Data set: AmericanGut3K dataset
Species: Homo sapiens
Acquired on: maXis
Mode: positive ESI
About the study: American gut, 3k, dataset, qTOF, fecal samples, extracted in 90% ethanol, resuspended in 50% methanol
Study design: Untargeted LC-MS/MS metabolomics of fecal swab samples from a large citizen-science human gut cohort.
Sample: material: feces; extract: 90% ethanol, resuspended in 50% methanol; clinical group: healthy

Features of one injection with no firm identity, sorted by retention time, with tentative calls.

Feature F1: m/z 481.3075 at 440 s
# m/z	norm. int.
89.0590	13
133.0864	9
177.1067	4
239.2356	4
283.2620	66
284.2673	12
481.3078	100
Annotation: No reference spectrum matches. No confident formula. Low-mass fragments fit 89.0590 C4H9O2+.

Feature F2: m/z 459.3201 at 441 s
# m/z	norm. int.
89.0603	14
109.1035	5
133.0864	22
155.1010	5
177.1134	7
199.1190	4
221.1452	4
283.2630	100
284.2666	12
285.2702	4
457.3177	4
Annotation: Ion formula probably C27H43N2O4+. A better scan would help confirm this.
Peaks:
  283.2630 C18H35O2+

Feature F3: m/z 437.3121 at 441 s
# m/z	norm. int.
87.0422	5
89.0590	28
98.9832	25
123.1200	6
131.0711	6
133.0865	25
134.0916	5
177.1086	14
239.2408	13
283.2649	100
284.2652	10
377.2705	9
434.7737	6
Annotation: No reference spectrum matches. No confident formula. Low-mass fragments fit 89.0590 C4H9O2+.

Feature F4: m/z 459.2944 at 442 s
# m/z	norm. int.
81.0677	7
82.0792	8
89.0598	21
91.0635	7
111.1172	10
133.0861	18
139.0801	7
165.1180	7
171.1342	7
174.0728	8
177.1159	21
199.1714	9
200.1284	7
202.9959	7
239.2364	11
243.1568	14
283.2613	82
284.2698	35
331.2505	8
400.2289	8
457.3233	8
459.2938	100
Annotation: Ion formula probably C24H43O8+. A better scan would help confirm this.
Peaks:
  459.2938 C24H43O8+ precursor
  283.2613 C18H35O2+
  239.2364 C16H31O+
  111.1172 C8H15+
  89.0598 C4H9O2+

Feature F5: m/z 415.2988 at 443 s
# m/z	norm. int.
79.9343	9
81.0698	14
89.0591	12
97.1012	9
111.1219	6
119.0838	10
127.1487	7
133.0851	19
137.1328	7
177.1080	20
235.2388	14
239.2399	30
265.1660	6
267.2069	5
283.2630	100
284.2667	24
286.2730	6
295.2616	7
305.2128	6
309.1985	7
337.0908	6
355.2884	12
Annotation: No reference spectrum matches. No confident formula. Low-mass fragments fit 137.1328 C10H17+, 127.1487 C9H19+, 97.1012 C7H13+, 89.0591 C4H9O2+, 81.0698 C6H9+.

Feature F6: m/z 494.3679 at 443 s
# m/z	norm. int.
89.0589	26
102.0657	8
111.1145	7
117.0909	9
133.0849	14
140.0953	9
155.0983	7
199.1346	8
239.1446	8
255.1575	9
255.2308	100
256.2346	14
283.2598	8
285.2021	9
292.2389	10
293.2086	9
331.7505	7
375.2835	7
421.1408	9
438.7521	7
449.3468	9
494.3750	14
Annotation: Ion formula probably C29H52NO3S+. A better scan would help confirm this.
Peaks:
  293.2086 C18H29O3+
  292.2389 C19H32O2+•
  255.2308 C16H31O2+
  239.1446 C14H23OS+
  117.0909 C6H13O2+

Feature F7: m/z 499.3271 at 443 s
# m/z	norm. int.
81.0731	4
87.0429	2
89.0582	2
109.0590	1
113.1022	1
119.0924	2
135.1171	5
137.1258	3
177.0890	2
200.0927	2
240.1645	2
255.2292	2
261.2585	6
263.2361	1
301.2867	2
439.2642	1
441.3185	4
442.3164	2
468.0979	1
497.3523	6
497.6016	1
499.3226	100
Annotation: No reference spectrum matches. No confident formula. Low-mass fragments fit 135.1171 C10H15+, 87.0429 C4H7O2+.

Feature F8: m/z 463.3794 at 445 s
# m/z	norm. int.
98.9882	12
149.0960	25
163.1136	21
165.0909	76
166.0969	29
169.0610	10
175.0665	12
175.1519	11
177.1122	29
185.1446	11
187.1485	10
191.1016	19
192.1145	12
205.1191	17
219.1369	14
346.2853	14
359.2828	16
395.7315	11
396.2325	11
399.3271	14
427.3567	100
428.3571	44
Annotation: Ion formula probably C29H51O4+.
Peaks:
  427.3567 C29H47O2+ (loss of 2 H2O)
  399.3271 C27H43O2+ (loss of C2H8O2)
  346.2853 C23H38O2+•
  219.1369 C14H19O2+
  192.1145 C12H16O2+•
  187.1485 C14H19+
  165.0909 C10H13O2+
  149.0960 C10H13O+

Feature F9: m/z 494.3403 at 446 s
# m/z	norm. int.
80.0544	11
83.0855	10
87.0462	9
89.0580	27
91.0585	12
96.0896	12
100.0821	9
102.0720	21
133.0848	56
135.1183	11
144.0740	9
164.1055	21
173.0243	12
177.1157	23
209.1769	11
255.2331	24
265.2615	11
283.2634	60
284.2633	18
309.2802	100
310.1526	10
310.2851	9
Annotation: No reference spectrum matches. No confident formula. Low-mass fragments fit 83.0855 C6H11+.

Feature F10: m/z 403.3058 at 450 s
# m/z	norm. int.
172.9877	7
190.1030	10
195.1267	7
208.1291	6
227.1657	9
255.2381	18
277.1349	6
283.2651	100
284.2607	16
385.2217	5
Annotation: The ion is C22H43O6+. A better scan would help confirm this.

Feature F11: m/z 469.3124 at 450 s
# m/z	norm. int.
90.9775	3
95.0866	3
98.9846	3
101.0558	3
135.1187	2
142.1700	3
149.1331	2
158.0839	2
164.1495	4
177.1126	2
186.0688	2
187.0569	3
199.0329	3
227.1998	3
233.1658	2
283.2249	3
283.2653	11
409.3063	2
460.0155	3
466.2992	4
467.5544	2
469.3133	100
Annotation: Ion formula probably C26H45O7+. A better scan would help confirm this.

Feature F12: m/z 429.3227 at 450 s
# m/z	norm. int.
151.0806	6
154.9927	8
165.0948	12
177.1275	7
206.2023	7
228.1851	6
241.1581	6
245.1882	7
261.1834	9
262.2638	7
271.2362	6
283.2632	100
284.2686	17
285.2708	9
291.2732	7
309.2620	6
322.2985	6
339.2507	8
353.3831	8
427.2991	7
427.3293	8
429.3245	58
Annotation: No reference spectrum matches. Tentative formulas, best first: C25H41N4O2+ 0.14. Mass differences fit C6H10O4 to 283.2632.

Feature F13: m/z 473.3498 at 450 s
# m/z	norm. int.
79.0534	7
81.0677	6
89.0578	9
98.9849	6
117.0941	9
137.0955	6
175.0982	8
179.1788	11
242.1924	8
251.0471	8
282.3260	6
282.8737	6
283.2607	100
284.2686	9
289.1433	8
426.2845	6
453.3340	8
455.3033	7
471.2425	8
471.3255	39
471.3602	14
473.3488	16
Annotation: Ion formula probably C26H49O7+. A better scan would help confirm this.
Peaks:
  473.3488 C26H49O7+ precursor
  283.2607 C18H35O2+
  179.1788 C13H23+
  137.0955 C9H13O+
  79.0534 C6H7+

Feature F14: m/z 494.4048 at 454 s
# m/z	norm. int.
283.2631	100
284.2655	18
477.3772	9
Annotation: The ion is C26H56NO7+. Much of the strong signal is not assigned to this ion.

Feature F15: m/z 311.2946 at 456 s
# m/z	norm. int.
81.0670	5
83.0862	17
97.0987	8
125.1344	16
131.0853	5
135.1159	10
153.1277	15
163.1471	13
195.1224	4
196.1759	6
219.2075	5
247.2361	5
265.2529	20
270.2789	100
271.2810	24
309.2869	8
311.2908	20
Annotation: C20H39O2+; most likely C20H38O2 as [M+H]+. No structure assigned. Much of the strong signal is not assigned to this ion.

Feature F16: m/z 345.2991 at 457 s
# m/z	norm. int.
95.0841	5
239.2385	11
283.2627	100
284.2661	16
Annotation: Tentatively 2-(2-hydroxyethoxy)ethyl hexadecanoate, CCCCCCCCCCCCCCCC(=O)OCCOCCO or a related isomer (C20H40O4, [M+H]+). A better scan would help confirm this.
Structure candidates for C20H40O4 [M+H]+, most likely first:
  2-(2-hydroxyethoxy)ethyl hexadecanoate, CCCCCCCCCCCCCCCC(=O)OCCOCCO (62%)
  something else (38%)
Peaks:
  283.2627 C18H35O2+ (loss of C2H6O2)

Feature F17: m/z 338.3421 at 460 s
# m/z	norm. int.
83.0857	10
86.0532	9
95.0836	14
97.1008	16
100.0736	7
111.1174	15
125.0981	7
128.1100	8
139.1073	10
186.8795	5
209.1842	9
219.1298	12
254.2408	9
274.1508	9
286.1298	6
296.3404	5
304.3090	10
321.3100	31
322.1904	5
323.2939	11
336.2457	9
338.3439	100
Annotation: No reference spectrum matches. No confident formula. Low-mass fragments fit 111.1174 C8H15+, 97.1008 C7H13+, 83.0857 C6H11+.

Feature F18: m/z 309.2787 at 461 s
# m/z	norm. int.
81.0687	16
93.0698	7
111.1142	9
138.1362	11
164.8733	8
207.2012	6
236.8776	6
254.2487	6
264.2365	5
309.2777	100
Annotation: C20H37O2+; most likely C20H36O2 as [M+H]+. No structure assigned.

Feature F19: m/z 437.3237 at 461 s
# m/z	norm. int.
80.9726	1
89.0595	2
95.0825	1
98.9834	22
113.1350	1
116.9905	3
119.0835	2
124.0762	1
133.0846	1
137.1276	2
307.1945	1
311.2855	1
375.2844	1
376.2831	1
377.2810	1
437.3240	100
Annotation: Ion formula probably C24H46NaO5+. This ion alone may not settle the call.
Peaks:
  437.3240 C24H46NaO5+ precursor
  375.2844 C22H40NaO3+ (loss of C2H6O2)

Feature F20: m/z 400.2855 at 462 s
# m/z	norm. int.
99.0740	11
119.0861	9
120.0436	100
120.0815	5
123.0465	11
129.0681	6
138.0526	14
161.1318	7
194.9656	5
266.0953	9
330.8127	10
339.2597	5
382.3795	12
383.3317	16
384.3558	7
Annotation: Ion formula probably C25H38NO3+.
Peaks:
  161.1318 C12H17+
  120.0815 C8H10N+
  120.0436 C7H6NO+
  119.0861 C9H11+

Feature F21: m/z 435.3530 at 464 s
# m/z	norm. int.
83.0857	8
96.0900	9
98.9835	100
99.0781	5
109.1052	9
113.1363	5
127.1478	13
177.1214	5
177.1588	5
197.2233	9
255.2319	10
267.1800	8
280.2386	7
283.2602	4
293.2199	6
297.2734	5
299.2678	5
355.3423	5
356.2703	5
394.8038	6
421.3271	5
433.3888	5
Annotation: Ion formula probably C24H48N2NaO3+. A better scan would help confirm this.
Structure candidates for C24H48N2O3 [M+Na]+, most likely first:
  2-amino-6-(octadecanoylamino)hexanoic acid, CCCCCCCCCCCCCCCCCC(=O)NCCCCC(N)C(=O)O (23%)
  something else (77%)
Peaks:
  299.2678 C17H35N2O2+
  293.2199 C15H30N2NaO2+
  255.2319 C16H31O2+
  177.1588 C8H21N2O2+
  127.1478 C9H19+
  83.0857 C6H11+

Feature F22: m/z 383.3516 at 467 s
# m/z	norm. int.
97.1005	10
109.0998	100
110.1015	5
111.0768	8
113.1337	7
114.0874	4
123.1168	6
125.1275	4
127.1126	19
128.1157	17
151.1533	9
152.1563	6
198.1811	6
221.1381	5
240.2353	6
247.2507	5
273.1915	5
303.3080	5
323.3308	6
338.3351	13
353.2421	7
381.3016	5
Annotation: Ion formula probably C24H47O3+. A better scan would help confirm this.
